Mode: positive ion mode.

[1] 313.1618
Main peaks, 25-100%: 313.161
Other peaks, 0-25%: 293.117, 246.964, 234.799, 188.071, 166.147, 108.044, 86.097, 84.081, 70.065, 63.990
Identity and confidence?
Fragments with one fitting formula: 108.044 C6H6NO+, 86.097 C5H12N+, 84.081 C5H10N+, 70.065 C4H8N+. No confident formula. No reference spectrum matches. RT 2.3 min.

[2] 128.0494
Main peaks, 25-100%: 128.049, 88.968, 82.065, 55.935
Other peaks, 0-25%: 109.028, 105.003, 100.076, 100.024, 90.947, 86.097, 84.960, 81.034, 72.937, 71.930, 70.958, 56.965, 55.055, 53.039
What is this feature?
Ion formula C9H6N+; adduct and structure open. This ion alone may not settle the call. RT 2.3 min.

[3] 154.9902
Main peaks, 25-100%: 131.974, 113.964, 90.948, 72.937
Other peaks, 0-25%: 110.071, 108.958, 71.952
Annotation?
Likely inorganic or metal-containing ion. Estimated probability 0.80. RT 2.3 min.

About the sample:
Organism or sample type: Mus musculus
Instrument: Q Exactive
Preparation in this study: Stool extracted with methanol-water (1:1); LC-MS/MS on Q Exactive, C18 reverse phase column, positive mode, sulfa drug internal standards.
This injection: sleep: sleep deprivation; treatment: MV; time: post stress; strain: C57BL/6N; method: C18 reverse phase, positive mode, Q Exactive; extract: methanol-water (1:1); material: stool; latitude and longitude as deposited: 42.06 N, 87.67 W
Project: ONR Primary - Stool
